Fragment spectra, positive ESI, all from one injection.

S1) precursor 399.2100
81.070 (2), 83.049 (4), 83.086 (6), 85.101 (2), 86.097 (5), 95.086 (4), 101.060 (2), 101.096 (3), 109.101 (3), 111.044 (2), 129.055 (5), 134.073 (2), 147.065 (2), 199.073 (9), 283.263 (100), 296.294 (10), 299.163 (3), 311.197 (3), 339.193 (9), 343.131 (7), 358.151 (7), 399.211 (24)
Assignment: C22H32NaO5+; most likely C22H32O5 as [M+Na]+. No structure assigned. Some main peaks are unassigned, so the spectrum may be mixed. Elutes at 616 s.

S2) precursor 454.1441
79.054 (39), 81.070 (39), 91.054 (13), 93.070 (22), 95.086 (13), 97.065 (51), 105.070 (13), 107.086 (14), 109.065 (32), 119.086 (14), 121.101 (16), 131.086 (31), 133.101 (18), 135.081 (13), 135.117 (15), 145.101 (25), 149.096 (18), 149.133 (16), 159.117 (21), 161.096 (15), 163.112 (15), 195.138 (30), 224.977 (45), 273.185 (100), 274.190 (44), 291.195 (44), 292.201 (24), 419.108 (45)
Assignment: Mass differences fit H2O + NH3 to 419.108. Low-mass fragments fit 159.117 C12H15+, 149.133 C11H17+, 145.101 C11H13+, 135.117 C10H15+, 133.101 C10H13+, 131.086 C10H11+, 121.101 C9H13+, 119.086 C9H11+, 107.086 C8H11+, 105.070 C8H9+, 95.086 C7H11+, 93.070 C7H9+, 91.054 C7H7+, 81.070 C6H9+, 79.054 C6H7+. Elutes at 619 s.

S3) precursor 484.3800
85.101 (23, C6H13+), 87.044 (2), 89.060 (100, C4H9O2+), 90.063 (4), 95.085 (2), 107.086 (2), 117.091 (4, C6H13O2+), 133.086 (59, C6H13O3+), 134.089 (4), 141.164 (2), 177.112 (16, C8H17O4+), 221.139 (2), 229.216 (7, C14H29O2+), 273.242 (4), 327.200 (4, C14H31O8+), 357.206 (3), 447.348 (7), 467.359 (12, C24H51O8+ (NH3 lost))
Assignment: Tentatively CCCCCCCCCCOCCOCCOCCOCCOCCOCCOCCO or a related isomer (C24H50O8, [M+NH4]+). (p = 0.65). Elutes at 619 s.
Ranked candidates for C24H50O8 [M+NH4]+: CCCCCCCCCCOCCOCCOCCOCCOCCOCCOCCO, p=0.65; other, p=0.35

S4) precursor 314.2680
81.070 (66, C6H9+), 83.086 (33, C6H11+), 85.065 (22, C5H9O+), 95.086 (100, C7H11+), 97.101 (33, C7H13+), 105.034 (18, C7H5O+), 109.101 (72, C8H13+), 121.101 (33, C9H13+), 123.117 (26, C9H15+), 133.101 (63, C10H13+), 135.117 (28, C10H15+), 137.133 (17, C10H17+), 145.101 (20, C11H13+), 147.081 (51, C10H11O+), 149.060 (16), 161.133 (17, C12H17+), 171.118 (16), 172.118 (16), 173.132 (16), 187.112 (27), 203.179 (52, C15H23+), 221.192 (24), 231.142 (21), 256.228 (66, C15H30NO2+ (C3H6O lost)), 257.231 (19), 269.190 (54), 279.232 (55, C18H31O2+ (H2O + NH3 lost)), 297.183 (36)
Assignment: Tentative composition C18H36NO3+. This ion alone may not settle the call. (p = 0.87). Elutes at 617 s.

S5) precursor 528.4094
85.101 (21, C6H13+), 87.044 (3), 89.060 (100, C4H9O2+), 90.063 (3), 109.101 (2), 117.091 (9, C6H13O2+), 131.070 (2), 133.086 (50, C6H13O3+), 141.164 (3), 177.112 (16, C8H17O4+), 185.192 (3), 229.216 (4), 251.944 (2), 273.244 (4, C16H33O3+), 371.226 (3), 401.233 (3), 447.344 (3), 511.383 (8, C26H55O9+ (NH3 lost))
Assignment: Tentatively CCCCCCCCCCOCCOCCOCCOCCOCCOCCOCCOCCO or a related isomer (C26H54O9, [M+NH4]+). Likely class: Organooxygen compounds. (p = 0.69). Elutes at 618 s.
Ranked candidates for C26H54O9 [M+NH4]+: CCCCCCCCCCOCCOCCOCCOCCOCCOCCOCCOCCO, p=0.69; other, p=0.31

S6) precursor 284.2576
81.070 (91, C6H9+), 83.086 (48, C6H11+), 93.070 (15, C7H9+), 95.086 (69, C7H11+), 97.101 (39, C7H13+), 109.101 (59, C8H13+), 111.117 (22, C8H15+), 119.086 (17, C9H11+), 121.101 (17, C9H13+), 123.117 (50, C9H15+), 133.101 (17, C10H13+), 135.117 (14, C10H15+), 137.132 (13, C10H17+), 141.127 (98, C9H17O+), 142.131 (13), 147.117 (17, C11H15+), 149.133 (14, C11H17+), 161.132 (16), 221.227 (15, C16H29+ (CH5NO2 lost)), 231.211 (54, C17H27+ (2 H2O + NH3 lost)), 239.237 (14, C16H31O+ (CH3NO lost)), 242.284 (14), 243.136 (32), 243.287 (100), 249.221 (42, C17H29O+ (H2O + NH3 lost)), 250.225 (13), 267.232 (27, C17H31O2+ (NH3 lost)), 284.258 (35, C17H34NO2+ (precursor))
Assignment: Tentative composition C17H34NO2+. (p = 0.82). Elutes at 617 s.

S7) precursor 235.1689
123.044 (1, C7H7O2+), 177.055 (1), 179.107 (25, C11H15O2+ (*c1cc(C=O)cc(C(C)(C)C)c1O)), 180.110 (4), 235.169 (100, C15H23O2+ (precursor))
Assignment: Likely 3,5-Ditert-butyl-4-hydroxybenzaldehyde, CC(C)(C)c1cc(C=O)cc(C(C)(C)C)c1O (C15H22O2, [M+H]+). (p = 0.82). Elutes at 619 s.
Ranked candidates for C15H22O2 [M+H]+: 3,5-Ditert-butyl-4-hydroxybenzaldehyde, CC(C)(C)c1cc(C=O)cc(C(C)(C)C)c1O, p=0.82; 3,5-Di-tert-butylsalicylaldehyde, CC(C)(C)c1cc(C=O)c(O)c(C(C)(C)C)c1, p=0.05; other, p=0.13

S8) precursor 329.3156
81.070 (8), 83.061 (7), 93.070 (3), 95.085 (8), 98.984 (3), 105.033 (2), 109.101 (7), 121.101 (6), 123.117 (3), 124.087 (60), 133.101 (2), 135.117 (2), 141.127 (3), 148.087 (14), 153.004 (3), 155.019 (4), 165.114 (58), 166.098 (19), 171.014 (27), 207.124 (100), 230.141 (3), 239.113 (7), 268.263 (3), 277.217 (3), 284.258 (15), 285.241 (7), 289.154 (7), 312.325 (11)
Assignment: Tentative composition C19H41N2O2+. The call may need more than this one scan. Elutes at 617 s.

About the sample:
Source given for the study: environmental samples
Acquired on: Q Exactive
Preparation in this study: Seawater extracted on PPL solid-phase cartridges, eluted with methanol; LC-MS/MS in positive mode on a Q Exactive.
Sample: material: seawater dissolved organic matter; extract: PPL solid-phase extraction; method: positive mode
Study: Marine DOM Hawaii K-Bay Survey
Repository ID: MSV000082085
